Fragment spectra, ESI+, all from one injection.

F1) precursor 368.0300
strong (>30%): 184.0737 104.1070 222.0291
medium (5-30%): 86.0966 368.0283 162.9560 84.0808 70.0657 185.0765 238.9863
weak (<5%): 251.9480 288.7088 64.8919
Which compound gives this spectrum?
Fragments with one fitting formula: 104.1070 C5H14NO+, 86.0966 C5H12N+, 84.0808 C5H10N+, 70.0657 C4H8N+. It comes off at 18 s.

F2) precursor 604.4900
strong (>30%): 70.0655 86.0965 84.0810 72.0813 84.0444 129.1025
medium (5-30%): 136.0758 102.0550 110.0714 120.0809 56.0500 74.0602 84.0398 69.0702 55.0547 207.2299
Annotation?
Fragments with one fitting formula: 136.0758 C8H10NO+, 129.1025 C6H13N2O+, 120.0809 C8H10N+, 110.0714 C5H8N3+, 102.0550 C4H8NO2+, 86.0965 C5H12N+, 84.0810 C5H10N+, 84.0444 C4H6NO+, 74.0602 C3H8NO+, 72.0813 C4H10N+, 70.0655 C4H8N+, 69.0702 C5H9+, 56.0500 C3H6N+, 55.0547 C4H7+. Ranked ion formulas (unconfirmed): C32H66N3O7+ (94% of fragment height). It comes off at 237 s.

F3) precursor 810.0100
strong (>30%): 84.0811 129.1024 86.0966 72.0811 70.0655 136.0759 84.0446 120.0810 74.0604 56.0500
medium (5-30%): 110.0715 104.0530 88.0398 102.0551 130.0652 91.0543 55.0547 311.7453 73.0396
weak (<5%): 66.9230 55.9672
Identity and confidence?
Fragments with one fitting formula: 136.0759 C8H10NO+, 130.0652 C9H8N+, 129.1024 C6H13N2O+, 120.0810 C8H10N+, 110.0715 C5H8N3+, 102.0551 C4H8NO2+, 91.0543 C7H7+, 88.0398 C3H6NO2+, 86.0966 C5H12N+, 84.0811 C5H10N+, 84.0446 C4H6NO+, 74.0604 C3H8NO+, 73.0396 C2H5N2O+, 72.0811 C4H10N+, 70.0655 C4H8N+, 56.0500 C3H6N+, 55.0547 C4H7+. It comes off at 239 s.

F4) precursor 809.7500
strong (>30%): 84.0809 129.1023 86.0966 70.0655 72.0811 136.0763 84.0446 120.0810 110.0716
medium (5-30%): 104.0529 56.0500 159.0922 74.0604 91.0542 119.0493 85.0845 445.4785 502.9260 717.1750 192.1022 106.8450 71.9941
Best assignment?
Fragments with one fitting formula: 159.0922 C10H11N2+, 136.0763 C8H10NO+, 129.1023 C6H13N2O+, 120.0810 C8H10N+, 91.0542 C7H7+, 86.0966 C5H12N+, 84.0809 C5H10N+, 84.0446 C4H6NO+, 74.0604 C3H8NO+, 72.0811 C4H10N+, 70.0655 C4H8N+, 56.0500 C3H6N+. It comes off at 243 s.

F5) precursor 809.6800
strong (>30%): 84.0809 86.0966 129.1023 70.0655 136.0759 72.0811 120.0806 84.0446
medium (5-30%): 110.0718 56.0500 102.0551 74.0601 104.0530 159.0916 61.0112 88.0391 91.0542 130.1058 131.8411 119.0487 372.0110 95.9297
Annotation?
Fragments with one fitting formula: 159.0916 C10H11N2+, 136.0759 C8H10NO+, 129.1023 C6H13N2O+, 120.0806 C8H10N+, 102.0551 C4H8NO2+, 91.0542 C7H7+, 88.0391 C3H6NO2+, 86.0966 C5H12N+, 84.0809 C5H10N+, 84.0446 C4H6NO+, 74.0601 C3H8NO+, 72.0811 C4H10N+, 70.0655 C4H8N+, 56.0500 C3H6N+. It comes off at 244 s.

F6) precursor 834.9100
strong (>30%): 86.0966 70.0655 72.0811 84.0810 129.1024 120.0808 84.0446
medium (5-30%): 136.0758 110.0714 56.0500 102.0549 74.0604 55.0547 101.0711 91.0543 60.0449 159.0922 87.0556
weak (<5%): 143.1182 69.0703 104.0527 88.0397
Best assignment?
Fragments with one fitting formula: 159.0922 C10H11N2+, 136.0758 C8H10NO+, 129.1024 C6H13N2O+, 120.0808 C8H10N+, 110.0714 C5H8N3+, 102.0549 C4H8NO2+, 101.0711 C4H9N2O+, 91.0543 C7H7+, 87.0556 C3H7N2O+, 86.0966 C5H12N+, 84.0810 C5H10N+, 84.0446 C4H6NO+, 74.0604 C3H8NO+, 72.0811 C4H10N+, 70.0655 C4H8N+, 60.0449 C2H6NO+, 56.0500 C3H6N+, 55.0547 C4H7+. It comes off at 291 s.

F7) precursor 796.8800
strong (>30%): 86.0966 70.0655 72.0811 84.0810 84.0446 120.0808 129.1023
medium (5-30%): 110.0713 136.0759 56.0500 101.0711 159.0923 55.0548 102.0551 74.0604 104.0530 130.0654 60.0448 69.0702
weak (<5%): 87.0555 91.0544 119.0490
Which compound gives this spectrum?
Fragments with one fitting formula: 159.0923 C10H11N2+, 136.0759 C8H10NO+, 130.0654 C9H8N+, 129.1023 C6H13N2O+, 120.0808 C8H10N+, 110.0713 C5H8N3+, 102.0551 C4H8NO2+, 101.0711 C4H9N2O+, 86.0966 C5H12N+, 84.0810 C5H10N+, 84.0446 C4H6NO+, 74.0604 C3H8NO+, 72.0811 C4H10N+, 70.0655 C4H8N+, 69.0702 C5H9+, 60.0448 C2H6NO+, 56.0500 C3H6N+, 55.0548 C4H7+. It comes off at 296 s.

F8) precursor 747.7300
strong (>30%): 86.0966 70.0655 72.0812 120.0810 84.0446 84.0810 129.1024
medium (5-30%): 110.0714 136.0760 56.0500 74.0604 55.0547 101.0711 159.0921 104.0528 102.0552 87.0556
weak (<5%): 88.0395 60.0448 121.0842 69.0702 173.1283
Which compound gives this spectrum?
Fragments with one fitting formula: 159.0921 C10H11N2+, 136.0760 C8H10NO+, 129.1024 C6H13N2O+, 120.0810 C8H10N+, 110.0714 C5H8N3+, 102.0552 C4H8NO2+, 101.0711 C4H9N2O+, 87.0556 C3H7N2O+, 86.0966 C5H12N+, 84.0810 C5H10N+, 84.0446 C4H6NO+, 74.0604 C3H8NO+, 72.0812 C4H10N+, 70.0655 C4H8N+, 56.0500 C3H6N+, 55.0547 C4H7+. It comes off at 297 s.

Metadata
Organism or sample type: Mus musculus
Acquired on: Q Exactive
Method: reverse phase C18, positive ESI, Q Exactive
Extract: methanol-water (1:1)
Title: ABX 3D Mouse Plates 1-16
